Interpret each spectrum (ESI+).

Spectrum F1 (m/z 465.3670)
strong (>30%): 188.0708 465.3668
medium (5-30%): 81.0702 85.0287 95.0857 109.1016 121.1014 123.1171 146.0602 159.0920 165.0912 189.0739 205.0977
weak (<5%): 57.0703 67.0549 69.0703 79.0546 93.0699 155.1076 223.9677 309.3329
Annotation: Low-mass fragments fit 159.0920 C10H11N2+, 123.1171 C9H15+, 109.1016 C8H13+, 95.0857 C7H11+, 93.0699 C7H9+, 85.0287 C4H5O2+, 81.0702 C6H9+, 79.0546 C6H7+, 69.0703 C5H9+. No formula scored well. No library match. Elutes at 359 s.

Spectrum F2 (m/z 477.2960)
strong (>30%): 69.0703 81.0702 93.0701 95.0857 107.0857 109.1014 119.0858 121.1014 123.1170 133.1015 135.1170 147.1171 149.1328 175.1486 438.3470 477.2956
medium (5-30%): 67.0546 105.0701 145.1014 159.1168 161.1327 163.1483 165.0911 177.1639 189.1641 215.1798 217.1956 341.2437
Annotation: Low-mass fragments fit 163.1483 C12H19+, 161.1327 C12H17+, 159.1168 C12H15+, 149.1328 C11H17+, 147.1171 C11H15+, 145.1014 C11H13+, 135.1170 C10H15+, 133.1015 C10H13+, 123.1170 C9H15+, 119.0858 C9H11+, 109.1014 C8H13+, 107.0857 C8H11+, 105.0701 C8H9+, 95.0857 C7H11+, 93.0701 C7H9+, 81.0702 C6H9+, 69.0703 C5H9+, 67.0546 C5H7+. Formula candidates: C26H41N2O6+ (95% of fragment height); C22H47NaO7P+ (95% of fragment height). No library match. Elutes at 394 s.

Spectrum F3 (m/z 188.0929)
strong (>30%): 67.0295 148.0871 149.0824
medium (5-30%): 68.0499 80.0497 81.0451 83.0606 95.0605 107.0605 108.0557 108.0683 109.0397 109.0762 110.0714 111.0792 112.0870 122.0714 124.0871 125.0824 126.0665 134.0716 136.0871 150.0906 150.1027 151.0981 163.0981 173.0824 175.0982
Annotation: Low-mass fragments fit 173.0824 C9H9N4+, 151.0981 C7H11N4+, 149.0824 C7H9N4+, 134.0716 C7H8N3+, 125.0824 C5H9N4+, 109.0762 C6H9N2+, 109.0397 C5H5N2O+, 108.0557 C5H6N3+, 107.0605 C6H7N2+, 81.0451 C4H5N2+, 80.0497 C5H6N+, 68.0499 C4H6N+, 67.0295 C3H3N2+. Formula candidates: C9H10N5+ (85% of fragment height). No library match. Elutes at 473 s.

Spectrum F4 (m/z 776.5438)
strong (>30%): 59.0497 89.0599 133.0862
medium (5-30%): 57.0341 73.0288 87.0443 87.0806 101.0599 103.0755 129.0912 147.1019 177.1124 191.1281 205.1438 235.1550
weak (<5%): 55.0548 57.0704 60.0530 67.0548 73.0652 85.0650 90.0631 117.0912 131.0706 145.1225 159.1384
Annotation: Low-mass fragments fit 147.1019 C7H15O3+, 133.0862 C6H13O3+, 129.0912 C7H13O2+, 103.0755 C5H11O2+, 101.0599 C5H9O2+, 89.0599 C4H9O2+, 87.0806 C5H11O+, 87.0443 C4H7O2+, 73.0288 C3H5O2+, 59.0497 C3H7O+, 57.0341 C3H5O+. No formula scored well. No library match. Elutes at 424 s.

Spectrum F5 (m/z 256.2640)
strong (>30%): 256.2639 [C16H34NO+ precursor]
medium (5-30%): 60.0449 [C2H6NO+] 88.0758 [C4H10NO+] 89.0600 95.0855 [C7H11+] 120.9875 135.1171 [C10H15+] 149.0598
weak (<5%): 69.0703 [C5H9+] 73.0289 74.0604 [C3H8NO+] 83.0858 [C6H11+] 121.1016 124.0868 129.0711 239.1489
Annotation: Likely formula C16H33NO ([M+H]+, ion C16H34NO+). Elutes at 379 s.
Chance of each structure for C16H33NO [M+H]+: 0.13 Palmitamide, CCCCCCCCCCCCCCCC(N)=O; 0.87 something else

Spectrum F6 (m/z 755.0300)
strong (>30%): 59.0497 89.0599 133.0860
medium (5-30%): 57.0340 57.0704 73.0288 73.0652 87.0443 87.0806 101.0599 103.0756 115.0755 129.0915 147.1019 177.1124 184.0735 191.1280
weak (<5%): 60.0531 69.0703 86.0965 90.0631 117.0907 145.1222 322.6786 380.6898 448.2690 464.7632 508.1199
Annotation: Low-mass fragments fit 147.1019 C7H15O3+, 133.0860 C6H13O3+, 129.0915 C7H13O2+, 115.0755 C6H11O2+, 103.0756 C5H11O2+, 101.0599 C5H9O2+, 89.0599 C4H9O2+, 87.0806 C5H11O+, 87.0443 C4H7O2+, 73.0652 C4H9O+, 73.0288 C3H5O2+, 59.0497 C3H7O+, 57.0704 C4H9+, 57.0340 C3H5O+. No formula scored well. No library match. Elutes at 433 s.

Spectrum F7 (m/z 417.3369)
strong (>30%): 137.0600 [C8H9O2+]
medium (5-30%): 69.0704 [C5H9+] 81.0701 [C6H9+] 95.0858 [C7H11+] 109.1013 [C8H13+] 138.0631 151.0757 [C9H11O2+] 177.0912 [C11H13O2+] 191.1071 [C12H15O2+]
weak (<5%): 55.0548 71.0860 83.0858 93.0700 97.0649 97.1014 123.0442 137.1328 165.0914
Annotation: Composition C27H45O3+; not identified further. This scan alone may not settle the call. Elutes at 358 s.

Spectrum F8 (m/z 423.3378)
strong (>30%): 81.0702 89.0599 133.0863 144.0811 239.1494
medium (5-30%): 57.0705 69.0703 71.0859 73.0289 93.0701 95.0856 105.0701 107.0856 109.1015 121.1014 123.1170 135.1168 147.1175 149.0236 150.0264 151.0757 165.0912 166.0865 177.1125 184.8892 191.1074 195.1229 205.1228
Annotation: Low-mass fragments fit 166.0865 C9H12NO2+, 151.0757 C9H11O2+, 147.1175 C11H15+, 144.0811 C10H10N+, 135.1168 C10H15+, 133.0863 C6H13O3+, 123.1170 C9H15+, 109.1015 C8H13+, 107.0856 C8H11+, 105.0701 C8H9+, 95.0856 C7H11+, 93.0701 C7H9+, 89.0599 C4H9O2+, 81.0702 C6H9+, 73.0289 C3H5O2+, 71.0859 C5H11+, 69.0703 C5H9+, 57.0705 C4H9+. No formula scored well. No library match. Elutes at 404 s.

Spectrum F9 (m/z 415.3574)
strong (>30%): 119.0858 [C9H11+]
medium (5-30%): 69.0702 [C5H9+] 69.9056 71.0859 [C5H11+] 81.0701 [C6H9+] 95.0857 [C7H11+] 96.0892 97.0649 [C6H9O+] 107.0858 [C8H11+] 109.0652 [C7H9O+] 109.1013 [C8H13+] 123.1169 [C9H15+] 130.9063 147.1172 [C11H15+] 149.0963 [C10H13O+] 153.0548 161.1326 [C12H17+] 176.8698 221.8438 274.7563 326.6906 353.3565 357.8942 360.0788 390.0720 397.3477 [C28H45O+ loss of H2O] 398.3518 412.7025
Annotation: Likely formula C28H46O2 ([M+H]+, ion C28H47O2+). Elutes at 429 s.
Chance of each structure for C28H46O2 [M+H]+: 0.39 CC(=CCC1=CC(=O)C(C)=C(C)C1=O)CCCC(C)CCCC(C)CCCC(C)C; 0.09 CC(=CCC1=C(C)C(=O)C(C)=CC1=O)CCCC(C)CCCC(C)CCCC(C)C; 0.07 C=C1C(=CC=C2CCCC3(C)C2CCC3C(C)CCCC(C)(C)O)CC(C)CC1O; 0.05 CC(=CCC1=C(C)C(=O)C=C(C)C1=O)CCCC(C)CCCC(C)CCCC(C)C; 0.40 something else

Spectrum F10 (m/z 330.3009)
strong (>30%): 57.0705 [C4H9+] 71.0859 [C5H11+] 81.0702 [C6H9+] 83.0858 [C6H11+] 95.0857 [C7H11+] 97.1013 [C7H13+] 141.1276 [C9H17O+] 149.0600 245.2267 [C18H29+ loss of CH11NO3] 263.2373 [C18H31O+ loss of CH9NO2] 299.2585 [C18H35O3+ loss of CH5N]
medium (5-30%): 55.0548 [C4H7+] 67.0547 [C5H7+] 69.0703 [C5H9+] 107.0857 [C8H11+] 109.1013 [C8H13+] 111.1170 [C8H15+] 121.1013 123.1170 [C9H15+] 133.1013 [C10H13+] 149.1328 [C11H17+] 155.1433 [C10H19O+] 161.1328 [C12H17+] 179.1430 [C12H19O+] 253.2531 [C17H33O+ loss of C2H7NO2] 281.2479 [C18H33O2+ loss of CH7NO] 300.2620 313.2740 [C19H37O3+ loss of NH3]
Annotation: Composition C19H40NO3+; not identified further. Elutes at 405 s.

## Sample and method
Species: Mus musculus
MS platform: Q Exactive
Material: feces
Method: C18 positive mode DDA Q Exactive
Title: Maternal Infant Mouse Antibiotics
Keywords: antibiotics, milk
